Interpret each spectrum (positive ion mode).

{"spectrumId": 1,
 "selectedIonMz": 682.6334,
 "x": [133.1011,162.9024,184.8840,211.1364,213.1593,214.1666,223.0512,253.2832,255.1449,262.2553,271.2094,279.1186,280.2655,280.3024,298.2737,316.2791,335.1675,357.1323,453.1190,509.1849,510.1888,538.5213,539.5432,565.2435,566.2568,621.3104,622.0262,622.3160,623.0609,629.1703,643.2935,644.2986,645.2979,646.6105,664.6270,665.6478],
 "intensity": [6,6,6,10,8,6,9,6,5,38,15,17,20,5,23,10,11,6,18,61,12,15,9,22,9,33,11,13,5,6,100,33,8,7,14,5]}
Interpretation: Best ion formula, uncertain: C42H84NO5+. Some main peaks are unassigned, so the spectrum may be mixed. Eluted at 9.1 min.

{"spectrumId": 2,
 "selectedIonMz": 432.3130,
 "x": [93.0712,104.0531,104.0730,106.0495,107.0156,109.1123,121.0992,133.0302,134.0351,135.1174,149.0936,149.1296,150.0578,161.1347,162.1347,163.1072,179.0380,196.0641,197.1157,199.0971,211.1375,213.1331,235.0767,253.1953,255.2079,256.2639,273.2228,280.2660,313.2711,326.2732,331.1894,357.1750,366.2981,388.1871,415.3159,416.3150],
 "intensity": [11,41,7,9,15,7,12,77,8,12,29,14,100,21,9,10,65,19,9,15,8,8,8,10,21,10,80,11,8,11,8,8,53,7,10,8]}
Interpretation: Ion formula C23H46NO4S+; adduct and structure open. A better scan would help confirm this. Eluted at 6.9 min.

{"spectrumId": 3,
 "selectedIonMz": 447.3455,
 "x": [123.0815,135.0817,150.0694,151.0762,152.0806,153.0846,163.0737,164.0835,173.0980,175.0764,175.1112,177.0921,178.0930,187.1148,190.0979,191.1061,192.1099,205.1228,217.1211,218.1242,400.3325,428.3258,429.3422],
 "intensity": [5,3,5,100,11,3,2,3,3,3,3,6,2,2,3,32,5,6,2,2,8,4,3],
 "ion": ["","","","C9H11O2+","","","","","","","","","","","","C12H15O2+","","C13H17O2+","","","","",""]}
Interpretation: Best ion formula, uncertain: C28H47O4+. A better scan would help confirm this. Eluted at 8.3 min.

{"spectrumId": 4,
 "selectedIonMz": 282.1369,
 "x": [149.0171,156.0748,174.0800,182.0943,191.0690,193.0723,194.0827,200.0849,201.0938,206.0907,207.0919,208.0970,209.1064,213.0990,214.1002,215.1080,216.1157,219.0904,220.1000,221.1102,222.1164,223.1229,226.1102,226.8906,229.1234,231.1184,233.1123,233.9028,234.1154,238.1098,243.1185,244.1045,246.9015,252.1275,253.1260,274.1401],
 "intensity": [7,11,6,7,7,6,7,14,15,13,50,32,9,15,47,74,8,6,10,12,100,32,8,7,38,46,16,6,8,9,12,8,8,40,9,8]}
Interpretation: Precursor loses CH2O to 252.1275, C2H4O2 to 222.1164. Eluted at 7.7 min.

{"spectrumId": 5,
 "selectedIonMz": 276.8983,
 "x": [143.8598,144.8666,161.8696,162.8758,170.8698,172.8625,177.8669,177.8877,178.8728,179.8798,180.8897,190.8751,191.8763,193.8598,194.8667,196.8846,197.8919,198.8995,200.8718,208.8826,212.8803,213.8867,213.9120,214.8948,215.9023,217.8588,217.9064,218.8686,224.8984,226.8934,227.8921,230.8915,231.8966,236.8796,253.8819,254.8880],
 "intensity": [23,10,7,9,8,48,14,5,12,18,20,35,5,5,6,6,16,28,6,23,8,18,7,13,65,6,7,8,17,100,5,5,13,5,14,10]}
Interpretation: Reads as inorganic or metal-containing ion. Eluted at 12.5 min.

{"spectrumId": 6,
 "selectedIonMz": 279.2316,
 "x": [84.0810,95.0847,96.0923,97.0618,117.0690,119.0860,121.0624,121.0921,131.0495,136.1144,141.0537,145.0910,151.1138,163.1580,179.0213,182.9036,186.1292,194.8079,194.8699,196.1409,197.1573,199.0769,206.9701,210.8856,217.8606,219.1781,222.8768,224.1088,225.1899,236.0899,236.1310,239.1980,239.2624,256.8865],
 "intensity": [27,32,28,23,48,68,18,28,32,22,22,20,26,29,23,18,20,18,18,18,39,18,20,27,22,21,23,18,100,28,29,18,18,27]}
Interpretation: Small ions: 119.0860 C9H11+. Eluted at 7.0 min.

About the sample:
Organism or sample type: Mus musculus
Instrument: impact
Material: caecum tissue
Health: healthy
Extract: methanol-water (1:1)
Method: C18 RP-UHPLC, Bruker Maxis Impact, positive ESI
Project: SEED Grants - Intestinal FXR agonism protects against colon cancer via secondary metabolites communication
